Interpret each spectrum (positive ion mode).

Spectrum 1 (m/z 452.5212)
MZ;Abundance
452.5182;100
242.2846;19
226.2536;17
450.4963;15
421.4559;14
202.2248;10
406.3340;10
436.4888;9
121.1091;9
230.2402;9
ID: Ion formula probably C31H66N+. A better scan would help confirm this. tR 10.4 min.

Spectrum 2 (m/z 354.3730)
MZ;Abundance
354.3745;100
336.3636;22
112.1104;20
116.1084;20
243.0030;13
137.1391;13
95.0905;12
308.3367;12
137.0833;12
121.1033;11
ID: Ion formula probably C23H48NO+. tR 10.4 min.

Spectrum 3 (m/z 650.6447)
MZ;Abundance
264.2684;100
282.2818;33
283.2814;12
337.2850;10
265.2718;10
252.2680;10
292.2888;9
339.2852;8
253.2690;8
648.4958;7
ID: Likely formula C42H83NO3 ([M+H]+, ion C42H84NO3+). Likely class: Sphingolipids. tR 10.4 min.
Annotated peaks: 252.2680 C17H34N+ | 264.2684 C18H34N+

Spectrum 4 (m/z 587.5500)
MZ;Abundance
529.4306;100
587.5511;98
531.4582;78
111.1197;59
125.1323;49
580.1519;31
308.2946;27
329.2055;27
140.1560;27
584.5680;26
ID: By mass alone: 125.1323 C9H17+. tR 10.5 min.

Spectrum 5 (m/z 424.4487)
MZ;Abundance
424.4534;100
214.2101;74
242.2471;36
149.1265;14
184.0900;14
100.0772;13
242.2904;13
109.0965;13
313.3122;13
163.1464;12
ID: Ion formula probably C28H58NO+. A better scan would help confirm this. Some main peaks are unassigned, so the spectrum may be mixed. tR 10.7 min.

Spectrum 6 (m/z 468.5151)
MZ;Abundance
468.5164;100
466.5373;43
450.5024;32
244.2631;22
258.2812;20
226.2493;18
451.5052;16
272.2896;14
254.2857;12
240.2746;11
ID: Ion formula probably C31H66NO+. A better scan would help confirm this. tR 10.8 min.

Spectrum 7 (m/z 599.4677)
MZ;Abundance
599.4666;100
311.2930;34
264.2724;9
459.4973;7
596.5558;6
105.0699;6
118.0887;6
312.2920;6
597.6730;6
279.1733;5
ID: Ion formula probably C38H63O5+. tR 11.4 min.

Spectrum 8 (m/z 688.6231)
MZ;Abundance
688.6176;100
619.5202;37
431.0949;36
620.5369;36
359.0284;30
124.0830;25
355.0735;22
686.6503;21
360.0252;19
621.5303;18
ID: The ion is C42H83NNaO4+. Another ion of the same compound would help confirm this. tR 11.5 min.

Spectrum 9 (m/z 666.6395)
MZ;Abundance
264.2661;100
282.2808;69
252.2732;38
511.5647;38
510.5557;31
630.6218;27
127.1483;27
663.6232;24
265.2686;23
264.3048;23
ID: The ion is C42H84NO4+. A better scan would help confirm this. tR 11.5 min.

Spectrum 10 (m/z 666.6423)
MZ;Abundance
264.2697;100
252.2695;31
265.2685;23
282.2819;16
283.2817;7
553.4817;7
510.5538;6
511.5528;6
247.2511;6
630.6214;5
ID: Likely the lipid Cer 42:1;O3 (C42H83NO4, [M+H]+). tR 11.7 min.
Annotated peaks: 252.2695 C17H34N+ | 264.2697 C18H34N+ | 630.6214 C42H80NO2+ (2 H2O lost)

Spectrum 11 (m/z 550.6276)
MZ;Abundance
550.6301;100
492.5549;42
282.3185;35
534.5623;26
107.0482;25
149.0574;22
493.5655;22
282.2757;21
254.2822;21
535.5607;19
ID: Ion formula probably C38H80N+. Some main peaks are unassigned, so the spectrum may be mixed. tR 11.7 min.

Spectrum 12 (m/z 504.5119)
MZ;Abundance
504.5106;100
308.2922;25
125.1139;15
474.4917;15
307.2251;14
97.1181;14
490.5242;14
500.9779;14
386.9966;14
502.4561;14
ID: The ion is C32H67NNaO+. Another ion of the same compound would help confirm this. Some main peaks are unassigned, so the spectrum may be mixed. tR 12.9 min.

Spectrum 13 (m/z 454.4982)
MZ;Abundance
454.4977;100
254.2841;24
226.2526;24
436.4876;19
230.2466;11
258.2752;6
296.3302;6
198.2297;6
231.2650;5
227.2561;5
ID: The ion is C30H64NO+. tR 13.1 min.

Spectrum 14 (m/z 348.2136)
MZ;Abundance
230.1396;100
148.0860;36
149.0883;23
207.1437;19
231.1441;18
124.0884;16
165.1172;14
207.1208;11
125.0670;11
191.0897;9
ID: By mass alone: 148.0860 C8H10N3+. tR 13.2 min.

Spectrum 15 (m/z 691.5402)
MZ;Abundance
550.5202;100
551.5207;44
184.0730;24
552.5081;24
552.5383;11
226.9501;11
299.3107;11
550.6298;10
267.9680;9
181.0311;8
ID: Ion formula probably C37H76N2O7P+. A better scan would help confirm this. tR 13.2 min.
Annotated peaks: 184.0730 C5H15NO4P+ | 550.5202 C35H68NO3+

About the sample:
Species named by the depositors: Pseudomonas aeruginosa group
Acquired on: maXis
Sample metadata: setting: pH 6.5; health: cystic fibrosis; material: sputum culture in artificial CF medium
Data set: WinCF pH Experiments
Tags: cystic fibrosis
Repository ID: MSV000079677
